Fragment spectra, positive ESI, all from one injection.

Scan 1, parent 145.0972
M [5-25%]: 59.0724; 100.1121; 117.9240; 117.9950; 122.9221; 126.0212; 126.1450; 128.1436; 140.9957
VS [60-100%]: 128.0706 [C6H10NO2+ loss of NH3]
Annotation: C6H13N2O2+; most likely C6H12N2O2 as [M+H]+. No structure assigned. Estimated probability 0.81. RT = 93.4 min.
Structure candidates for C6H12N2O2 [M+H]+, most likely first: 7% Adipamide, NC(=O)CCCCC(N)=O; 4% NCCCCNC(=O)C=O (in silico); 89% other

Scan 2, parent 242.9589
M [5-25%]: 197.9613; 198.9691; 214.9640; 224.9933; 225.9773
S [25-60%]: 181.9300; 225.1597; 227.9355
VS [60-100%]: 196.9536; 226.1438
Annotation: Reads as metal adduct ion. Estimated probability 0.60. RT = 93.9 min

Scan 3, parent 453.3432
W [0-5%]: 417.3226 [C24H41N4O2+ loss of 2 H2O]; 436.3366
M [5-25%]: 209.1649 [C12H21N2O+]; 210.1489 [C12H20NO2+]; 226.1914 [C12H24N3O+]; 336.2281 [C18H30N3O3+]; 453.3438 [C24H45N4O4+ (precursor)]
VS [60-100%]: 435.3331 [C24H43N4O3+ loss of H2O]
Annotation: [M+H]+ of C24H44N4O4; best candidate, uncertain: O=C1CCCCC(=O)NCCCCCCNC(=O)CCCCC(=O)NCCCCCCN1. Class: Lactams. Estimated probability 0.65. RT = 91.1 min.
Structure candidates for C24H44N4O4 [M+H]+, most likely first: 65% O=C1CCCCC(=O)NCCCCCCNC(=O)CCCCC(=O)NCCCCCCN1; 8% O=C1CCCCCNC(=O)CCCCCNC(=O)CCCCCNC(=O)CCCCCN1; 27% other

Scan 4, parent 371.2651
W [0-5%]: 227.1755; 352.9083
M [5-25%]: 244.2020 [C12H26N3O2+]; 336.2281 [C18H30N3O3+ loss of H2O + NH3]; 353.2549 [C18H33N4O3+ loss of H2O]
S [25-60%]: 337.2122
VS [60-100%]: 354.2386 [C18H32N3O4+ loss of NH3]
Annotation: Tentatively N'-[6-[(6-amino-6-oxohexanoyl)amino]hexyl]hexanediamide, NC(=O)CCCCC(=O)NCCCCCCNC(=O)CCCCC(N)=O or a related isomer (C18H34N4O4, [M+H]+). Estimated probability 0.50. RT = 91.8 min.
Structure candidates for C18H34N4O4 [M+H]+, most likely first: 39% N'-[6-[(6-amino-6-oxohexanoyl)amino]hexyl]hexanediamide, NC(=O)CCCCC(=O)NCCCCCCNC(=O)CCCCC(N)=O; 61% other

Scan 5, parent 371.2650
W [0-5%]: 227.1755; 352.9082
M [5-25%]: 244.2020 [C12H26N3O2+]; 336.2282 [C18H30N3O3+ loss of H2O + NH3]; 337.2122; 353.2550 [C18H33N4O3+ loss of H2O]
VS [60-100%]: 354.2387 [C18H32N3O4+ loss of NH3]
Annotation: Tentatively N'-[6-[(6-amino-6-oxohexanoyl)amino]hexyl]hexanediamide, NC(=O)CCCCC(=O)NCCCCCCNC(=O)CCCCC(N)=O or a related isomer (C18H34N4O4, [M+H]+). Estimated probability 0.50. RT = 90.8 min.
Structure candidates for C18H34N4O4 [M+H]+, most likely first: 39% N'-[6-[(6-amino-6-oxohexanoyl)amino]hexyl]hexanediamide, NC(=O)CCCCC(=O)NCCCCCCNC(=O)CCCCC(N)=O; 61% other

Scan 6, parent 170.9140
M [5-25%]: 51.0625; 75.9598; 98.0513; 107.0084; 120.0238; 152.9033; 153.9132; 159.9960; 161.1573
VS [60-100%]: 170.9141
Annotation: Best ion formula, uncertain: C2H3Cl3NaO+. RT = 93.1 min

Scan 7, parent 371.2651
W [0-5%]: 227.1757; 352.9082
M [5-25%]: 244.2020 [C12H26N3O2+]; 336.2281 [C18H30N3O3+ loss of H2O + NH3]; 337.2122; 353.2550 [C18H33N4O3+ loss of H2O]
VS [60-100%]: 354.2387 [C18H32N3O4+ loss of NH3]
Annotation: Tentatively N'-[6-[(6-amino-6-oxohexanoyl)amino]hexyl]hexanediamide, NC(=O)CCCCC(=O)NCCCCCCNC(=O)CCCCC(N)=O or a related isomer (C18H34N4O4, [M+H]+). Estimated probability 0.50. RT = 92.4 min.
Structure candidates for C18H34N4O4 [M+H]+, most likely first: 39% N'-[6-[(6-amino-6-oxohexanoyl)amino]hexyl]hexanediamide, NC(=O)CCCCC(=O)NCCCCCCNC(=O)CCCCC(N)=O; 61% other

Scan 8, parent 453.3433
W [0-5%]: 210.1496; 417.3238
M [5-25%]: 209.1656 [C12H21N2O+]; 226.1921 [C12H24N3O+]; 336.2292 [C18H30N3O3+]
S [25-60%]: 453.3448 [C24H45N4O4+ (precursor)]
VS [60-100%]: 435.3343 [C24H43N4O3+ loss of H2O]
Annotation: [M+H]+ of C24H44N4O4; best candidate, uncertain: O=C1CCCCC(=O)NCCCCCCNC(=O)CCCCC(=O)NCCCCCCN1. Class: Lactams. Estimated probability 0.64. RT = 93.6 min.
Structure candidates for C24H44N4O4 [M+H]+, most likely first: 64% O=C1CCCCC(=O)NCCCCCCNC(=O)CCCCC(=O)NCCCCCCN1; 8% O=C1CCCCCNC(=O)CCCCCNC(=O)CCCCCNC(=O)CCCCCN1; 28% other

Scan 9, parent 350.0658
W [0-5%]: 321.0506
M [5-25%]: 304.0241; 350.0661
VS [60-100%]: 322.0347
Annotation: Precursor loses C2H4 to 322.0347, C2H6O to 304.0241. Tentative formulas, best first: C19H12NO6+ (78% of fragment height). RT = 93.4 min

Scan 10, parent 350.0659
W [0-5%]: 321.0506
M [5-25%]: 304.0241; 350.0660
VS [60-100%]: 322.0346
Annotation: Precursor loses C2H4 to 322.0346, C2H6O to 304.0241. Tentative formulas, best first: C19H12NO6+ (78% of fragment height). RT = 94.0 min

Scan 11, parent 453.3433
W [0-5%]: 210.1495; 417.3239
M [5-25%]: 209.1656 [C12H21N2O+]; 226.1921 [C12H24N3O+]; 336.2291 [C18H30N3O3+]
S [25-60%]: 453.3448 [C24H45N4O4+ (precursor)]
VS [60-100%]: 435.3343 [C24H43N4O3+ loss of H2O]
Annotation: [M+H]+ of C24H44N4O4; best candidate, uncertain: O=C1CCCCC(=O)NCCCCCCNC(=O)CCCCC(=O)NCCCCCCN1. Class: Lactams. Estimated probability 0.64. RT = 92.0 min.
Structure candidates for C24H44N4O4 [M+H]+, most likely first: 64% O=C1CCCCC(=O)NCCCCCCNC(=O)CCCCC(=O)NCCCCCCN1; 8% O=C1CCCCCNC(=O)CCCCCNC(=O)CCCCCNC(=O)CCCCCN1; 28% other

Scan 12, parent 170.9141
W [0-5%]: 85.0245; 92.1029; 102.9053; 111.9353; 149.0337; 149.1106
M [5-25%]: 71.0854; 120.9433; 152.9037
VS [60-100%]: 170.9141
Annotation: Best ion formula, uncertain: C2H3Cl3NaO+. RT = 94.2 min

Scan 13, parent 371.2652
W [0-5%]: 227.1754; 352.9084
M [5-25%]: 244.2021 [C12H26N3O2+]; 336.2282 [C18H30N3O3+ loss of H2O + NH3]; 337.2122; 353.2550 [C18H33N4O3+ loss of H2O]
VS [60-100%]: 354.2387 [C18H32N3O4+ loss of NH3]
Annotation: Tentatively N'-[6-[(6-amino-6-oxohexanoyl)amino]hexyl]hexanediamide, NC(=O)CCCCC(=O)NCCCCCCNC(=O)CCCCC(N)=O or a related isomer (C18H34N4O4, [M+H]+). Estimated probability 0.50. RT = 93.8 min.
Structure candidates for C18H34N4O4 [M+H]+, most likely first: 39% N'-[6-[(6-amino-6-oxohexanoyl)amino]hexyl]hexanediamide, NC(=O)CCCCC(=O)NCCCCCCNC(=O)CCCCC(N)=O; 61% other

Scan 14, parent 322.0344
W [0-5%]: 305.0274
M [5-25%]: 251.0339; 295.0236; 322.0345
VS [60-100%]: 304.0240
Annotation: Precursor loses H2O to 304.0240, HCN to 295.0236. Tentative formulas, best first: C9H12N3O8S+ (87% of fragment height). RT = 91.2 min

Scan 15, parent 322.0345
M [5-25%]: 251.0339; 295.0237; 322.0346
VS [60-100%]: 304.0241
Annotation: Precursor loses H2O to 304.0241, HCN to 295.0237. Tentative formulas, best first: C9H12N3O8S+ (88% of fragment height); C12H13NNaO6S+ (88% of fragment height). RT = 91.7 min

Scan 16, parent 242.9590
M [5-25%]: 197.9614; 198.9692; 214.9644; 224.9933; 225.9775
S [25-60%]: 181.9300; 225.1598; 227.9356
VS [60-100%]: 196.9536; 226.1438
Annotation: Reads as metal adduct ion. Estimated probability 0.60. RT = 93.3 min

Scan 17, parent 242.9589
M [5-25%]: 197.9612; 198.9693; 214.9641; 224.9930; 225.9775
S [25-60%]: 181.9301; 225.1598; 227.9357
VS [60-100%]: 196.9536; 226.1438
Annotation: Reads as metal adduct ion. Estimated probability 0.60. RT = 91.6 min

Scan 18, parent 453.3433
W [0-5%]: 210.1490; 417.3227
M [5-25%]: 209.1650 [C12H21N2O+]; 226.1916 [C12H24N3O+]; 336.2283 [C18H30N3O3+]
S [25-60%]: 453.3438 [C24H45N4O4+ (precursor)]
VS [60-100%]: 435.3332 [C24H43N4O3+ loss of H2O]
Annotation: [M+H]+ of C24H44N4O4; best candidate, uncertain: O=C1CCCCC(=O)NCCCCCCNC(=O)CCCCC(=O)NCCCCCCN1. Class: Lactams. Estimated probability 0.64. RT = 90.4 min.
Structure candidates for C24H44N4O4 [M+H]+, most likely first: 64% O=C1CCCCC(=O)NCCCCCCNC(=O)CCCCC(=O)NCCCCCCN1; 8% O=C1CCCCCNC(=O)CCCCCNC(=O)CCCCCNC(=O)CCCCCN1; 28% other

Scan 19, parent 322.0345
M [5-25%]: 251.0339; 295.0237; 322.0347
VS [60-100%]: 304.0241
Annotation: Precursor loses H2O to 304.0241, HCN to 295.0237. Tentative formulas, best first: C9H12N3O8S+ (88% of fragment height). RT = 90.6 min

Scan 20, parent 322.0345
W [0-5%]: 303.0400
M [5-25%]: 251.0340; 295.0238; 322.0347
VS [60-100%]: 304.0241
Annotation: Precursor loses H2O to 304.0241, HCN to 295.0238. Tentative formulas, best first: C9H12N3O8S+ (88% of fragment height). RT = 93.4 min

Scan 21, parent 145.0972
M [5-25%]: 64.0858; 77.0163; 114.9803; 117.9947; 128.1433; 131.9232
S [25-60%]: 100.1121
VS [60-100%]: 128.0706 [C6H10NO2+ loss of NH3]
Annotation: C6H13N2O2+; most likely C6H12N2O2 as [M+H]+. No structure assigned. Estimated probability 0.84. RT = 93.9 min.
Structure candidates for C6H12N2O2 [M+H]+, most likely first: 7% Adipamide, NC(=O)CCCCC(N)=O; 4% NCCCCNC(=O)C=O (in silico); 89% other

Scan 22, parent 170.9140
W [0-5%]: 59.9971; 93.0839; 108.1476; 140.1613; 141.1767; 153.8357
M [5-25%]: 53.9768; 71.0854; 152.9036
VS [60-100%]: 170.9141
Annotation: Best ion formula, uncertain: C2H3Cl3NaO+. RT = 91.8 min

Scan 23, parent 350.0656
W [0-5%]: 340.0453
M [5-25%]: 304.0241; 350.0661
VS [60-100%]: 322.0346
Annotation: Precursor loses C2H4 to 322.0346, C2H6O to 304.0241. Tentative formulas, best first: C19H12NO6+ (84% of fragment height). RT = 91.2 min

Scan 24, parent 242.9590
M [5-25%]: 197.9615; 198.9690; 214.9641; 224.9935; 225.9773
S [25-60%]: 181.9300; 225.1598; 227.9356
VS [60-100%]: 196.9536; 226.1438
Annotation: Reads as metal adduct ion. Estimated probability 0.60. RT = 92.8 min

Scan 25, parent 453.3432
W [0-5%]: 326.2803; 343.3067; 417.3226 [C24H41N4O2+ loss of 2 H2O]
M [5-25%]: 209.1649 [C12H21N2O+]; 210.1489 [C12H20NO2+]; 226.1914 [C12H24N3O+]; 336.2281 [C18H30N3O3+]; 436.3366; 453.3437 [C24H45N4O4+ (precursor)]
VS [60-100%]: 435.3331 [C24H43N4O3+ loss of H2O]
Annotation: [M+H]+ of C24H44N4O4; best candidate, uncertain: O=C1CCCCC(=O)NCCCCCCNC(=O)CCCCC(=O)NCCCCCCN1. Estimated probability 0.65. RT = 92.8 min.
Structure candidates for C24H44N4O4 [M+H]+, most likely first: 65% O=C1CCCCC(=O)NCCCCCCNC(=O)CCCCC(=O)NCCCCCCN1; 8% O=C1CCCCCNC(=O)CCCCCNC(=O)CCCCCNC(=O)CCCCCN1; 27% other

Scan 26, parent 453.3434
W [0-5%]: 326.2803; 343.3066; 417.3227 [C24H41N4O2+ loss of 2 H2O]
M [5-25%]: 209.1649 [C12H21N2O+]; 210.1489 [C12H20NO2+]; 226.1914 [C12H24N3O+]; 336.2281 [C18H30N3O3+]; 436.3366; 453.3438 [C24H45N4O4+ (precursor)]
VS [60-100%]: 435.3331 [C24H43N4O3+ loss of H2O]
Annotation: [M+H]+ of C24H44N4O4; best candidate, uncertain: O=C1CCCCC(=O)NCCCCCCNC(=O)CCCCC(=O)NCCCCCCN1. Class: Lactams. Estimated probability 0.65. RT = 93.9 min.
Structure candidates for C24H44N4O4 [M+H]+, most likely first: 65% O=C1CCCCC(=O)NCCCCCCNC(=O)CCCCC(=O)NCCCCCCN1; 8% O=C1CCCCCNC(=O)CCCCCNC(=O)CCCCCNC(=O)CCCCCN1; 27% other

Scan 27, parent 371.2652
W [0-5%]: 227.1754; 352.9084
M [5-25%]: 244.2020 [C12H26N3O2+]; 336.2281 [C18H30N3O3+ loss of H2O + NH3]; 337.2122; 353.2550 [C18H33N4O3+ loss of H2O]
VS [60-100%]: 354.2386 [C18H32N3O4+ loss of NH3]
Annotation: Tentatively N'-[6-[(6-amino-6-oxohexanoyl)amino]hexyl]hexanediamide, NC(=O)CCCCC(=O)NCCCCCCNC(=O)CCCCC(N)=O or a related isomer (C18H34N4O4, [M+H]+). Estimated probability 0.50. RT = 93.3 min.
Structure candidates for C18H34N4O4 [M+H]+, most likely first: 39% N'-[6-[(6-amino-6-oxohexanoyl)amino]hexyl]hexanediamide, NC(=O)CCCCC(=O)NCCCCCCNC(=O)CCCCC(N)=O; 61% other

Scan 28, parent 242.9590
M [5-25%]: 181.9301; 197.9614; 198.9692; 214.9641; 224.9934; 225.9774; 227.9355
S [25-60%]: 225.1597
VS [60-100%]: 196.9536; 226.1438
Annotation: Reads as metal adduct ion. Estimated probability 0.60. RT = 91.0 min

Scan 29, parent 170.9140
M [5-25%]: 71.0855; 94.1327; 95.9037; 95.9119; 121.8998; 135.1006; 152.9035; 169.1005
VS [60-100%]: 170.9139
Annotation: Best ion formula, uncertain: C2H3Cl3NaO+. RT = 91.3 min

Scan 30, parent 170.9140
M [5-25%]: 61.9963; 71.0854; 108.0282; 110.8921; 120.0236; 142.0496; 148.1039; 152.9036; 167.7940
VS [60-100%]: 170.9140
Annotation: Best ion formula, uncertain: C2H3Cl3NaO+. RT = 92.4 min

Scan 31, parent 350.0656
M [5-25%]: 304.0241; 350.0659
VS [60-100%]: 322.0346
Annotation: Precursor loses C2H4 to 322.0346, C2H6O to 304.0241. Tentative formulas, best first: C19H12NO6+ (84% of fragment height). RT = 91.7 min

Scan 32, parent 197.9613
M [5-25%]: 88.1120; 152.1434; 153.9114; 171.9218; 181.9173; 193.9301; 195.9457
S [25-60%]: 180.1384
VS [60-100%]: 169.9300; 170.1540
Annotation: Precursor loses C2H4 to 169.9300. RT = 91.2 min

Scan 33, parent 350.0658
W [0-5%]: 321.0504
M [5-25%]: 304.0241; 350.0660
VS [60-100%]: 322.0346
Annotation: Precursor loses C2H4 to 322.0346, C2H6O to 304.0241. Tentative formulas, best first: C19H12NO6+ (84% of fragment height). RT = 92.3 min

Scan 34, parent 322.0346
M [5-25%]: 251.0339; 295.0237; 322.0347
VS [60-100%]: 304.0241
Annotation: Precursor loses H2O to 304.0241, HCN to 295.0237. Tentative formulas, best first: C9H12N3O8S+ (88% of fragment height). RT = 92.3 min

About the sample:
Source given for the study: environmental samples
MS platform: LTQ Orbitrap Velos Pro
Time: day 0
Microcosm type: abiotic
Health: hydraulic fracturing impacted
Setting: Alex Branch stream
Material: stream water
Treatment: DBNPA biocide
Title: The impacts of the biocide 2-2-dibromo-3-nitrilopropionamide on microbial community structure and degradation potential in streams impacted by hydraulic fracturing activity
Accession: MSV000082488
